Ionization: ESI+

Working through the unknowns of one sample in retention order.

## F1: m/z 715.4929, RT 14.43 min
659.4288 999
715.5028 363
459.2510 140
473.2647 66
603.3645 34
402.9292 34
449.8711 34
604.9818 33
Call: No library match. Ranked ion formulas (unconfirmed): C39H72O9P+, score 0.16. Losses from the precursor: C4H8 to 659.4288.

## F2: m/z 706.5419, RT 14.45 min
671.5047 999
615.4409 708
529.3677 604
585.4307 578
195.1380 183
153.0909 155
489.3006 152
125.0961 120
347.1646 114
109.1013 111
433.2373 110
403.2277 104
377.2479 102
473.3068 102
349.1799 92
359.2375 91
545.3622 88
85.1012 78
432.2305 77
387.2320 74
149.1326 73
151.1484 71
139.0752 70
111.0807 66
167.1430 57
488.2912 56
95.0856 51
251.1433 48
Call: Tentative composition C45H72NO5+. Much of the strong signal is not assigned to this ion.

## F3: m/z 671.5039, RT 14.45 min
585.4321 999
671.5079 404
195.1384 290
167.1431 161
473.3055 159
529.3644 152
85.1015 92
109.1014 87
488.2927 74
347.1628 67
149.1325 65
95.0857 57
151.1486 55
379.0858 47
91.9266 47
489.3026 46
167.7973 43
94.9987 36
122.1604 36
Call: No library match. Ranked ion formulas (unconfirmed): C45H67O4+, score 0.23; C36H72NaO9+, score 0.11. By mass alone: 151.1486 C11H19+, 149.1325 C11H17+, 109.1014 C8H13+, 95.0857 C7H11+, 85.1015 C6H13+.

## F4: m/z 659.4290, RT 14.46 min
659.4279 999 C40H60NaO6+ precursor
641.4182 663 C40H58NaO5+ (loss of H2O)
597.4269 187 C39H58NaO3+ (loss of CH2O3)
91.9291 47
126.0169 37
295.7501 36
88.8753 32
Call: Tentative composition C40H60NaO6+. Confidence 0.74.

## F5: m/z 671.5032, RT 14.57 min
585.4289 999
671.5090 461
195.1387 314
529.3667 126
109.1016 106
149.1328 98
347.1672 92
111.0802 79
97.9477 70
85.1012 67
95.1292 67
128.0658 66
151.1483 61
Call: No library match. Formula: undetermined. By mass alone: 151.1483 C11H19+, 149.1328 C11H17+, 109.1016 C8H13+, 85.1012 C6H13+.

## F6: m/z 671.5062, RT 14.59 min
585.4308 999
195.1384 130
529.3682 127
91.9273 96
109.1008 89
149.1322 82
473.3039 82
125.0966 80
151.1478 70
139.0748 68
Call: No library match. Ranked ion formulas (unconfirmed): C36H72NaO9+, score 0.19. By mass alone: 151.1478 C11H19+, 149.1322 C11H17+, 125.0966 C8H13O+, 109.1008 C8H13+.

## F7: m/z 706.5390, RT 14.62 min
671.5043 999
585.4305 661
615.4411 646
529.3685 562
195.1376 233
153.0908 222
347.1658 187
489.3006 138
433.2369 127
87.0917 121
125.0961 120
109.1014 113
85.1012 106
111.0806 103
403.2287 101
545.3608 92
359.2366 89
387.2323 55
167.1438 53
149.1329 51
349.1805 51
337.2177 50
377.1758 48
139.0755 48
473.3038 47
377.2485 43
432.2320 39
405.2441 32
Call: Tentative composition C45H72NO5+. Much of the strong signal is not assigned to this ion.

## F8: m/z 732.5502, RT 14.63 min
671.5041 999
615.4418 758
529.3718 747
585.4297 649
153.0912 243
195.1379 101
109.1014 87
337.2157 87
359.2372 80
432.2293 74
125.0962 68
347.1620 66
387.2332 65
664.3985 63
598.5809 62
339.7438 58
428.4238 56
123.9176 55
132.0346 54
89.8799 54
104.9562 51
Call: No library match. Ranked ion formulas (unconfirmed): C40H79NO8P+, score 0.30. By mass alone: 109.1014 C8H13+.
